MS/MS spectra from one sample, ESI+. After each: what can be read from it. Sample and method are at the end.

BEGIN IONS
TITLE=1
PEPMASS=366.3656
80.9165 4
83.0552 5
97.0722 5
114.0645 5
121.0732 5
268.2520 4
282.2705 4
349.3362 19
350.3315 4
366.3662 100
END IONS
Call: Precursor loses NH3 to 349.3362. No confident formula. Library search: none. Retention time: 8.8 min.

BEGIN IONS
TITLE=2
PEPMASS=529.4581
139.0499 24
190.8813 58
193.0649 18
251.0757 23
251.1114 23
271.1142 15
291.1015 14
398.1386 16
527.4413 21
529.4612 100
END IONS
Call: Low-mass fragments fit 139.0499 C6H7N2O2+. No confident formula. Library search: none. Retention time: 8.9 min.

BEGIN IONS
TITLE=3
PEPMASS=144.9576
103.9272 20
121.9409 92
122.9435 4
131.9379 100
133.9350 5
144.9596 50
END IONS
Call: Reads as inorganic or metal-containing ion. Estimated probability 0.80. Retention time: 9.0 min.

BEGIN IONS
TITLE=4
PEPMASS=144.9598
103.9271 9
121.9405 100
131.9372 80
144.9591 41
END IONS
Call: Reads as inorganic or metal-containing ion. Estimated probability 0.80. Retention time: 9.1 min.

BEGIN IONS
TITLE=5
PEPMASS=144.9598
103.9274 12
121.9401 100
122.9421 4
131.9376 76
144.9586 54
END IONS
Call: Reads as inorganic or metal-containing ion. Estimated probability 0.80. Retention time: 9.2 min.

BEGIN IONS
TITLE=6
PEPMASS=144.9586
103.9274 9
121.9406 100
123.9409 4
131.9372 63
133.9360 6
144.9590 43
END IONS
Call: Reads as inorganic or metal-containing ion. Estimated probability 0.80. Retention time: 9.2 min.

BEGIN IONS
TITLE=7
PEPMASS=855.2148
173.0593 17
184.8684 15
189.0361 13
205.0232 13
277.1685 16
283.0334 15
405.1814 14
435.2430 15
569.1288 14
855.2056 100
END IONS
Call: Best ion formula, uncertain: C42H40NaO18+. A better scan would help confirm this. Some main peaks are unassigned, so the spectrum may be mixed. Retention time: 9.2 min.

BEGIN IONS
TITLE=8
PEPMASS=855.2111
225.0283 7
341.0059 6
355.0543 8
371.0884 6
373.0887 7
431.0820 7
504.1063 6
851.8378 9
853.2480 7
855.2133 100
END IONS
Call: Best ion formula, uncertain: C42H40NaO18+. A better scan would help confirm this. Retention time: 9.2 min.

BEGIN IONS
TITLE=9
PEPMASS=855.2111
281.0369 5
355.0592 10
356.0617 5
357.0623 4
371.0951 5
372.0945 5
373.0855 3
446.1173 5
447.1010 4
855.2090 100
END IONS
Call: Best ion formula, uncertain: C42H40NaO18+. A better scan would help confirm this. Estimated probability 0.76. Retention time: 9.2 min.
Peak assignments: 855.2090 = precursor; 371.0951 = C14H20NaO10+

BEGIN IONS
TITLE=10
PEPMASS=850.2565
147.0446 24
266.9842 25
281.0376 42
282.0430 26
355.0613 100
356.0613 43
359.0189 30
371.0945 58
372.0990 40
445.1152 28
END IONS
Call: Best ion formula, uncertain: C42H44NO18+. This ion alone may not settle the call. Estimated probability 0.72. Retention time: 9.2 min.
Peak assignments: 372.0990 = C23H16O5+•; 356.0613 = C14H14NO10+; 266.9842 = C3H7O14+; 147.0446 = C9H7O2+

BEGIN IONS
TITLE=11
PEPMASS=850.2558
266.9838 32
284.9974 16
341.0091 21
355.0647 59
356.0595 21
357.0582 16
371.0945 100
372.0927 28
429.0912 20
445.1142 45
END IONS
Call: Best ion formula, uncertain: C42H44NO18+. This ion alone may not settle the call. Estimated probability 0.71. Retention time: 9.3 min.
Peak assignments: 445.1142 = C22H21O10+; 372.0927 = C15H18NO10+; 356.0595 = C14H14NO10+; 355.0647 = C15H15O10+; 284.9974 = C6H7NO12+•; 266.9838 = C3H7O14+

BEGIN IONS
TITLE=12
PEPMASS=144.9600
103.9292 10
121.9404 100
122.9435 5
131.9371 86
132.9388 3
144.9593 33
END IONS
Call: Reads as inorganic or metal-containing ion. Estimated probability 0.80. Retention time: 9.3 min.

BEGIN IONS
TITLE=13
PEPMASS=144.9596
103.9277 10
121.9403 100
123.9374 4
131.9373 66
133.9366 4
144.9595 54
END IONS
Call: Reads as inorganic or metal-containing ion. Estimated probability 0.80. Retention time: 9.5 min.

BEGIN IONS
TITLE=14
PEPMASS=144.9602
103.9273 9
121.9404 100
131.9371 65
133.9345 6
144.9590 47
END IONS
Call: Reads as inorganic or metal-containing ion. Estimated probability 0.80. Retention time: 9.5 min.

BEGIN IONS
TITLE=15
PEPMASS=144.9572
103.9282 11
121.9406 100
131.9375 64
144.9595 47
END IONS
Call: Reads as inorganic or metal-containing ion. Estimated probability 0.80. Retention time: 9.5 min.

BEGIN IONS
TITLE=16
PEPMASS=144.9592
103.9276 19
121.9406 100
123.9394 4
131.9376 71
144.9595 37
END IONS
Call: Reads as inorganic or metal-containing ion. Estimated probability 0.80. Retention time: 9.5 min.

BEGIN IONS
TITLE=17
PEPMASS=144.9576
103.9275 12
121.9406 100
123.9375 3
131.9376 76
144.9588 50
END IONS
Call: Reads as inorganic or metal-containing ion. Estimated probability 0.80. Retention time: 9.6 min.

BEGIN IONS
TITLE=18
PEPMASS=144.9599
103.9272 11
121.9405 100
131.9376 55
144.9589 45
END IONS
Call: Reads as inorganic or metal-containing ion. Estimated probability 0.80. Retention time: 9.6 min.

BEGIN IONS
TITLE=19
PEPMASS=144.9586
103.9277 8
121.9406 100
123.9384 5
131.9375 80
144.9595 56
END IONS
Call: Reads as inorganic or metal-containing ion. Estimated probability 0.80. Retention time: 9.7 min.

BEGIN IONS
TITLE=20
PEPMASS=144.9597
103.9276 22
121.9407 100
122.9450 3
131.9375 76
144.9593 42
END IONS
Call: Reads as inorganic or metal-containing ion. Estimated probability 0.80. Retention time: 9.7 min.

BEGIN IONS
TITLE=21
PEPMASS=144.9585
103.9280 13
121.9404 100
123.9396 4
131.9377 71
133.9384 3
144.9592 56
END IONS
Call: Reads as inorganic or metal-containing ion. Estimated probability 0.80. Retention time: 9.7 min.

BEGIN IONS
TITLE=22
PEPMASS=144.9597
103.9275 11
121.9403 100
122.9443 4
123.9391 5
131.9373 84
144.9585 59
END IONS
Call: Reads as inorganic or metal-containing ion. Estimated probability 0.80. Retention time: 9.8 min.

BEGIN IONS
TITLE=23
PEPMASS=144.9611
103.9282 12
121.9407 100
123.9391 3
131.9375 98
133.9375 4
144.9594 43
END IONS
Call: Reads as inorganic or metal-containing ion. Estimated probability 0.80. Retention time: 9.9 min.

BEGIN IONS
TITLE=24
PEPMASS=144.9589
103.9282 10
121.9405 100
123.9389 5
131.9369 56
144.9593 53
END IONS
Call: Reads as inorganic or metal-containing ion. Estimated probability 0.80. Retention time: 9.9 min.

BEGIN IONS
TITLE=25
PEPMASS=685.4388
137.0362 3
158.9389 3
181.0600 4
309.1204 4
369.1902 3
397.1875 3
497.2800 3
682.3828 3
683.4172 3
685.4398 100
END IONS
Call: Best ion formula, uncertain: C42H63NaO4P+. This ion alone may not settle the call. Retention time: 9.9 min.

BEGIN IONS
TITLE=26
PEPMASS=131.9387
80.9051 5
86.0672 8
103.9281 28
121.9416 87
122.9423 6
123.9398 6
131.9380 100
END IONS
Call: Reads as inorganic or metal-containing ion. Estimated probability 0.80. Retention time: 9.9 min.

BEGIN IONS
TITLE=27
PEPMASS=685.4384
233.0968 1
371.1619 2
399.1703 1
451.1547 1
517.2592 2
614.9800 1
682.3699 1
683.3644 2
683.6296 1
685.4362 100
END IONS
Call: Best ion formula, uncertain: C42H63NaO4P+. This ion alone may not settle the call. Retention time: 9.9 min.

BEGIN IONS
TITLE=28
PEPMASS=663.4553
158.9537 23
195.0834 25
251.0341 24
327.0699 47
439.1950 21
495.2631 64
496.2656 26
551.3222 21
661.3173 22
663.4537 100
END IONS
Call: Composition C42H64O4P+; not identified further. A better scan would help confirm this. Retention time: 10.0 min.

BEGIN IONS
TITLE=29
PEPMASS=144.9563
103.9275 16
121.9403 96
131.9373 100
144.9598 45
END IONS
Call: Reads as inorganic or metal-containing ion. Estimated probability 0.80. Retention time: 10.0 min.

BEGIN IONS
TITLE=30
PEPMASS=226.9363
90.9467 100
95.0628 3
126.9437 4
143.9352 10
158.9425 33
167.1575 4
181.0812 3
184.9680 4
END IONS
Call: Reads as inorganic or metal-containing ion. Estimated probability 0.80. Retention time: 10.0 min.

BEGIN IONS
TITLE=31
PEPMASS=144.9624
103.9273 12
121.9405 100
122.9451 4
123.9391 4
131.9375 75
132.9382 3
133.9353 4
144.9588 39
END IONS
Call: Reads as inorganic or metal-containing ion. Estimated probability 0.80. Retention time: 10.0 min.

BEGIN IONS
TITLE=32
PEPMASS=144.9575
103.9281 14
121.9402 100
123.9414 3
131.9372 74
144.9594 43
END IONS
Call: Reads as inorganic or metal-containing ion. Estimated probability 0.80. Retention time: 10.1 min.

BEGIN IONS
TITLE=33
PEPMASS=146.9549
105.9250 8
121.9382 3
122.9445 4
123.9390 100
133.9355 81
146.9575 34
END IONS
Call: Reads as inorganic or metal-containing ion. Estimated probability 0.80. Retention time: 10.3 min.

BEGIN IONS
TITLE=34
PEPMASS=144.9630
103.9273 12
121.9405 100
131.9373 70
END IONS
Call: Reads as inorganic or metal-containing ion. Estimated probability 0.80. Retention time: 10.3 min.

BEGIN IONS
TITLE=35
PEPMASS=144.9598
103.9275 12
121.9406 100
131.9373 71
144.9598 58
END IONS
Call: Reads as inorganic or metal-containing ion. Estimated probability 0.80. Retention time: 10.4 min.

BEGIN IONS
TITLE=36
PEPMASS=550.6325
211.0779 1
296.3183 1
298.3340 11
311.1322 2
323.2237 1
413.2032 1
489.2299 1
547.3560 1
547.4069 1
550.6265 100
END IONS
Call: Best ion formula, uncertain: C38H80N+. A better scan would help confirm this. Retention time: 10.5 min.

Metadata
MS platform: maXis
Run type: blank
Data set: 20200205 FecalKit LCMS Evaluation
Repository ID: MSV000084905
